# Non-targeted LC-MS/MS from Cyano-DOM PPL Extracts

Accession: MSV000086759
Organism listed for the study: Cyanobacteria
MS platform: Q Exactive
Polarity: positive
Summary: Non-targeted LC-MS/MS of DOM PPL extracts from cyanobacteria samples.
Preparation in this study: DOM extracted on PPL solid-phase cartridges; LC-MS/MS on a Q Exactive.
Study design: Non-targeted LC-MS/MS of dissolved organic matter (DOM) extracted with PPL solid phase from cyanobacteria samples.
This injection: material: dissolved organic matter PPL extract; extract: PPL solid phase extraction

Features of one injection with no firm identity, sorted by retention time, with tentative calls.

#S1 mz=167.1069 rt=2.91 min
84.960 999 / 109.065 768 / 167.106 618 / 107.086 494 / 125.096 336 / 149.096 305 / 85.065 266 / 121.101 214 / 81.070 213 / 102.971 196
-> Ion C10H15O2+, likely [M+H]+ of C10H14O2; structure open.
Fragment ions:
  81.070 = C6H9+
  85.065 = C5H9O+
  107.086 = C8H11+
  109.065 = C7H9O+
  121.101 = C9H13+
  125.096 = C8H13O+
  149.096 = C10H13O+
  167.106 = precursor

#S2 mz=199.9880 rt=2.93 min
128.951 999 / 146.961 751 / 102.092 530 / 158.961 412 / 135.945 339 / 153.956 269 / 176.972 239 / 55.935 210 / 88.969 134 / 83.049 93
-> Reads as inorganic or metal-containing ion.

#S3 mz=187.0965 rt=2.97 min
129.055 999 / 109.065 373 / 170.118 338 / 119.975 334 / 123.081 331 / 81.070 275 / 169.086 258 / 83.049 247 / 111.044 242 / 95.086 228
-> Ion C9H15O4+, likely [M+H]+ of C9H14O4; structure open.
Fragment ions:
  81.070 = C6H9+
  83.049 = C5H7O+
  95.086 = C7H11+
  109.065 = C7H9O+
  111.044 = C6H7O2+
  123.081 = C8H11O+
  129.055 = C6H9O3+
  169.086 = C9H13O3+

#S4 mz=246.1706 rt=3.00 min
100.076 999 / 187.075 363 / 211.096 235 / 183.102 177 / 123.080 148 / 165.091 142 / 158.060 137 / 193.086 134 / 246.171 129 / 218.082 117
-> Composition C12H24NO4+; not identified further. This scan alone may not settle the call.
Fragment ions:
  123.080 = C8H11O+
  165.091 = C10H13O2+
  183.102 = C10H15O3+
  246.171 = precursor

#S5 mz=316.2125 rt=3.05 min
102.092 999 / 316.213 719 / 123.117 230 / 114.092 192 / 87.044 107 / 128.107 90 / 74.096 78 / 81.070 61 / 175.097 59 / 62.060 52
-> [M+H]+ of C16H29NO5; best candidate, uncertain: COC(=O)CCC(=O)OCCN1C(C)(C)CC(O)CC1(C)C.
Fragment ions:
  62.060 = C2H8NO+
  74.096 = C4H12N+
  81.070 = C6H9+
  87.044 = C4H7O2+
  102.092 = C5H12NO+
  114.092 = C6H12NO+
  123.117 = C9H15+
  128.107 = C7H14NO+
  175.097 = C8H15O4+
  316.213 = precursor
Possible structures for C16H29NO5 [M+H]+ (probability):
  COC(=O)CCC(=O)OCCN1C(C)(C)CC(O)CC1(C)C 0.62
  other 0.38

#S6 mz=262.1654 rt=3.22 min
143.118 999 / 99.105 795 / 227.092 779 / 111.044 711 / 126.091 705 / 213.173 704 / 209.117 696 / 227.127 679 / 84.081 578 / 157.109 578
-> Ion formula probably C12H24NO5+.
Fragment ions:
  111.044 = C6H7O2+
  209.117 = C12H17O3+
  227.127 = C12H19O4+

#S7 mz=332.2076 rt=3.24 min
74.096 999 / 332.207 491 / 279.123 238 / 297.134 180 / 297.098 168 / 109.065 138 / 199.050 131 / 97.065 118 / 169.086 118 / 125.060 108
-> Composition C16H30NO6+; not identified further. This scan alone may not settle the call.
Fragment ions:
  97.065 = C6H9O+
  109.065 = C7H9O+
  125.060 = C7H9O2+
  169.086 = C9H13O3+
  332.207 = precursor

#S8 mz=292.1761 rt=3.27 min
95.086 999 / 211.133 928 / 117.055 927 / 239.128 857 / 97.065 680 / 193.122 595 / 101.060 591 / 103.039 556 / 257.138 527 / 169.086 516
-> Ion C13H26NO6+, likely [M+NH4]+ of C13H22O6; structure open.
Fragment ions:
  95.086 = C7H11+
  97.065 = C6H9O+
  101.060 = C5H9O2+
  103.039 = C4H7O3+
  117.055 = C5H9O3+
  193.122 = C12H17O2+
  211.133 = C12H19O3+
  239.128 = C13H19O4+
  257.138 = C13H21O5+

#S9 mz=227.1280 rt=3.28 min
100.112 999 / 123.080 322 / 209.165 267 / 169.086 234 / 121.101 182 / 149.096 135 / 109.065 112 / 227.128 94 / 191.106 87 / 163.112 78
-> Ion C12H19O4+, likely [M+H]+ of C12H18O4; structure open.

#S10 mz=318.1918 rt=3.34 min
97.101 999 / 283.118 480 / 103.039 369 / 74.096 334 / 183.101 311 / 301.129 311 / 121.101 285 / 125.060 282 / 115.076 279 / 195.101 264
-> Ion formula probably C15H28NO6+.
Fragment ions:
  97.101 = C7H13+
  103.039 = C4H7O3+
  115.076 = C6H11O2+
  121.101 = C9H13+
  125.060 = C7H9O2+
  183.101 = C10H15O3+

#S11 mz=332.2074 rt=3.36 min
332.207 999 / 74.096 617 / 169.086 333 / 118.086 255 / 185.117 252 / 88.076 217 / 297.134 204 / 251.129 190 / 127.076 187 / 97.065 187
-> Composition C16H30NO6+; not identified further. This scan alone may not settle the call.
Fragment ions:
  97.065 = C6H9O+
  127.076 = C7H11O2+
  169.086 = C9H13O3+
  185.117 = C10H17O3+
  251.129 = C14H19O4+
  332.207 = precursor

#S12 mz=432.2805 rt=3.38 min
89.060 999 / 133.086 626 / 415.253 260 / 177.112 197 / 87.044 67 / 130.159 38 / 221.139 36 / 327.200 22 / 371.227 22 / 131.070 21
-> Likely Nonaethylene glycol, OCCOCCOCCOCCOCCOCCOCCOCCOCCO (C18H38O10, [M+NH4]+). Class: Organooxygen compounds.
Fragment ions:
  87.044 = C4H7O2+
  89.060 = C4H9O2+ (*CCOCCO)
  133.086 = C6H13O3+ (*CCOCCOCCO)
  177.112 = C8H17O4+ (*CCOCCOCCOCCO)
  415.253 = C18H39O10+
Possible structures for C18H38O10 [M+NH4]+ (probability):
  Nonaethylene glycol, OCCOCCOCCOCCOCCOCCOCCOCCOCCO 0.88
  other 0.12

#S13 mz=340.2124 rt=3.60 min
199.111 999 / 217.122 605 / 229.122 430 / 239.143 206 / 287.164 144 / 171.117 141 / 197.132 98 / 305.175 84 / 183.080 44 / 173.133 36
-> Ion formula probably C18H30NO5+. Some main peaks are unassigned, so the spectrum may be mixed.

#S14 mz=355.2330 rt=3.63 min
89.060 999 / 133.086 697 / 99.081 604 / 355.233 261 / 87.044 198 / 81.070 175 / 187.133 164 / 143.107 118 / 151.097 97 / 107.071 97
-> Ion C16H35O8+, likely [M+H]+ of C16H34O8; structure open. Class: Organooxygen compounds. This scan alone may not settle the call.
Fragment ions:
  81.070 = C6H9+
  87.044 = C4H7O2+
  89.060 = C4H9O2+
  99.081 = C6H11O+
  107.071 = C4H11O3+
  133.086 = C6H13O3+
  143.107 = C8H15O2+
  151.097 = C6H15O4+
  187.133 = C10H19O3+
  355.233 = precursor
Possible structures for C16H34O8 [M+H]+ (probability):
  CCC(CO)(COCCOCCO)COCCOCCOCCO (in silico) 0.13
  other 0.87

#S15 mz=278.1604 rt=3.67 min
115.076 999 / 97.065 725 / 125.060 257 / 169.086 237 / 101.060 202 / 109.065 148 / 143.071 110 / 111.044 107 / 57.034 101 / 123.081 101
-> Ion C12H24NO6+, likely [M+NH4]+ of C12H20O6; structure open.
Fragment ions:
  57.034 = C3H5O+
  97.065 = C6H9O+
  101.060 = C5H9O2+
  109.065 = C7H9O+
  111.044 = C6H7O2+
  115.076 = C6H11O2+
  123.081 = C8H11O+
  125.060 = C7H9O2+
  143.071 = C7H11O3+
  169.086 = C9H13O3+

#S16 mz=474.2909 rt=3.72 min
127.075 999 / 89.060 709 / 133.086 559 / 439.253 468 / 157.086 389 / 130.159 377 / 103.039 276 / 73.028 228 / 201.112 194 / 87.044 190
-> Ion formula probably C20H44NO11+. This scan alone may not settle the call.
Fragment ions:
  73.028 = C3H5O2+
  87.044 = C4H7O2+
  89.060 = C4H9O2+
  103.039 = C4H7O3+
  127.075 = C7H11O2+
  133.086 = C6H13O3+
  157.086 = C8H13O3+
  201.112 = C10H17O4+
  439.253 = C20H39O10+

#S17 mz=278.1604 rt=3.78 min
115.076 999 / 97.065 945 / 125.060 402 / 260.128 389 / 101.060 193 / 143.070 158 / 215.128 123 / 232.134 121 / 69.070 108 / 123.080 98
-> Ion C12H24NO6+, likely [M+NH4]+ of C12H20O6; structure open.
Fragment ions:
  69.070 = C5H9+
  97.065 = C6H9O+
  101.060 = C5H9O2+
  115.076 = C6H11O2+
  123.080 = C8H11O+
  125.060 = C7H9O2+
  143.070 = C7H11O3+
  215.128 = C11H19O4+

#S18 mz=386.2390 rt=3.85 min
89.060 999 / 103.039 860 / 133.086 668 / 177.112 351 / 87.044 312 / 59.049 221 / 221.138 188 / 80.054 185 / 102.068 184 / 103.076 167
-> Ion C16H36NO9+, likely [M+NH4]+ of C16H32O9; structure open.
Fragment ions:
  59.049 = C3H7O+
  87.044 = C4H7O2+
  89.060 = C4H9O2+
  103.039 = C4H7O3+
  103.076 = C5H11O2+
  133.086 = C6H13O3+
  177.112 = C8H17O4+
  221.138 = C10H21O5+
Possible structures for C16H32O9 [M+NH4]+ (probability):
  CCOC(=O)COCCOCCOCCOCCOCCOCCO 0.10
  other 0.90

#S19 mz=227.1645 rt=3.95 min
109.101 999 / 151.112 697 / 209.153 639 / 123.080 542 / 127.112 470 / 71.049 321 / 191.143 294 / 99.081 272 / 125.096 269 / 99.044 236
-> Ion C13H23O3+, likely [M+H]+ of C13H22O3; structure open.
Fragment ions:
  71.049 = C4H7O+
  99.044 = C5H7O2+
  99.081 = C6H11O+
  109.101 = C8H13+
  123.080 = C8H11O+
  125.096 = C8H13O+
  127.112 = C8H15O+
  151.112 = C10H15O+
  191.143 = C13H19O+
  209.153 = C13H21O2+
Possible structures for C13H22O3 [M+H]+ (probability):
  6,6-dimethyl-2,5,10-undecanetrione, CC(=O)CCCC(C)(C)C(=O)CCC(C)=O 0.19
  other 0.81

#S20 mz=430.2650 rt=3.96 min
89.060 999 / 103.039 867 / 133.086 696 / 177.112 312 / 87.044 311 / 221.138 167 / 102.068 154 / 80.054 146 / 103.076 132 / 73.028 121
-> Ion C18H40NO10+, likely [M+NH4]+ of C18H36O10; structure open.
Fragment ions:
  73.028 = C3H5O2+
  87.044 = C4H7O2+
  89.060 = C4H9O2+
  103.039 = C4H7O3+
  103.076 = C5H11O2+
  133.086 = C6H13O3+
  177.112 = C8H17O4+
  221.138 = C10H21O5+
Possible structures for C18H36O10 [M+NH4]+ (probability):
  CCOC(=O)COCCOCCOCCOCCOCCOCCOCCO 0.06
  COC(=O)CCOCCOCCOCCOCCOCCOCCOCCO 0.06
  other 0.88

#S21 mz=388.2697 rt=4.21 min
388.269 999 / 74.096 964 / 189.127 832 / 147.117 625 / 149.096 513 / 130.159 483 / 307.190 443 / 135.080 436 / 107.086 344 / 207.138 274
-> Ion formula probably C20H38NO6+.
Fragment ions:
  107.086 = C8H11+
  135.080 = C9H11O+
  147.117 = C11H15+
  149.096 = C10H13O+
  189.127 = C13H17O+
  207.138 = C13H19O2+
  307.190 = C18H27O4+
  388.269 = precursor

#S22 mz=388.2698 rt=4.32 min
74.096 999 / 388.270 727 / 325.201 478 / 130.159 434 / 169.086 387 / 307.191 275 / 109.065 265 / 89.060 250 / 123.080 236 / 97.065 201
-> Ion formula probably C20H38NO6+. This scan alone may not settle the call.
Fragment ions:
  89.060 = C4H9O2+
  97.065 = C6H9O+
  109.065 = C7H9O+
  123.080 = C8H11O+
  169.086 = C9H13O3+
  307.191 = C18H27O4+
  325.201 = C18H29O5+
  388.270 = precursor

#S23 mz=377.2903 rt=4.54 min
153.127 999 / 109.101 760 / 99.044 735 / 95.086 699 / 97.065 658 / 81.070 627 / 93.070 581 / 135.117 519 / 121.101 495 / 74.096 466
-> Ion formula probably C20H41O6+.
Fragment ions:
  81.070 = C6H9+
  93.070 = C7H9+
  95.086 = C7H11+
  97.065 = C6H9O+
  99.044 = C5H7O2+
  109.101 = C8H13+
  121.101 = C9H13+
  135.117 = C10H15+
  153.127 = C10H17O+

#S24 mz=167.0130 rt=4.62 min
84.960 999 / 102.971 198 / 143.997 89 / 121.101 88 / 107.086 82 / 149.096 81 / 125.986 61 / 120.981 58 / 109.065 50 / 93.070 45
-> Reads as inorganic or metal-containing ion.

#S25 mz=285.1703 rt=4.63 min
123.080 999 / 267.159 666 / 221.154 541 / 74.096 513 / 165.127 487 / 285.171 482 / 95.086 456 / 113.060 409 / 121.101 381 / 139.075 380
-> Ion C15H25O5+, likely [M+H]+ of C15H24O5; structure open.
Fragment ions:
  95.086 = C7H11+
  113.060 = C6H9O2+
  121.101 = C9H13+
  123.080 = C8H11O+
  139.075 = C8H11O2+
  165.127 = C11H17O+
  221.154 = C14H21O2+
  267.159 = C15H23O4+
  285.171 = precursor
Possible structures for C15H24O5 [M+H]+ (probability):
  CC1CCC2C(C)C(O)OC3OCC4(C)CC1C32OO4 0.21
  Dihydroartemisinin, CC1CCC2C(C)C(O)OC3OC4(C)CCC1C32OO4 0.18
  CC1C(O)OC2OC3(C)CCC4(C)CCCC1C24OO3 0.06
  CC(C=O)C1CCC(C)C2CCC3(C)OOC12C(O)O3 0.04
  CC1CCC2C(C)(O)COC3OC4(C)CCC1C32OO4 0.04
  other 0.47

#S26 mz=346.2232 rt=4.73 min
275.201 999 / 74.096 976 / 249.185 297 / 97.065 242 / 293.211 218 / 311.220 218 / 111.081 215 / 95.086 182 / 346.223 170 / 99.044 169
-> Ion formula probably C17H32NO6+. This scan alone may not settle the call.
Fragment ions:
  95.086 = C7H11+
  97.065 = C6H9O+
  99.044 = C5H7O2+
  111.081 = C7H11O+
  249.185 = C16H25O2+
  346.223 = precursor

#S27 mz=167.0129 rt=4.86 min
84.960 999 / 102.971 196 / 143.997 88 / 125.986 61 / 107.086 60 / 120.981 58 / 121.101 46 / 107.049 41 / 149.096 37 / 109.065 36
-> Reads as inorganic or metal-containing ion.

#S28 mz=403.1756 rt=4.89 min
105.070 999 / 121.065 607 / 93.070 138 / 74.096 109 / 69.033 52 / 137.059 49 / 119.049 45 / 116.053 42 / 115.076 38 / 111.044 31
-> Ion C22H27O7+, likely [M+H]+ of C22H26O7; structure open.
Fragment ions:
  69.033 = C4H5O+
  93.070 = C7H9+
  105.070 = C8H9+
  119.049 = C8H7O+
  121.065 = C8H9O+
  137.059 = C8H9O2+

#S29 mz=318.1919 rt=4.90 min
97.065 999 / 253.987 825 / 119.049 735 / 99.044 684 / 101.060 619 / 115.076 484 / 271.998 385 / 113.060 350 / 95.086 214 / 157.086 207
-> Ion formula probably C15H28NO6+.
Fragment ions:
  95.086 = C7H11+
  97.065 = C6H9O+
  99.044 = C5H7O2+
  101.060 = C5H9O2+
  113.060 = C6H9O2+
  115.076 = C6H11O2+
  119.049 = C8H7O+
  157.086 = C8H13O3+

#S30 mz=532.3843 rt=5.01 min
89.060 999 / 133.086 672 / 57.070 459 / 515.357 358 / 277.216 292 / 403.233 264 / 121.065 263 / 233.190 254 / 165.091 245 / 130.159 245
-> Ion formula probably C28H54NO8+.
Fragment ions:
  57.070 = C4H9+
  121.065 = C8H9O+
  165.091 = C10H13O2+
  233.190 = C16H25O+
  277.216 = C18H29O2+
  403.233 = C20H35O8+
  515.357 = C28H51O8+
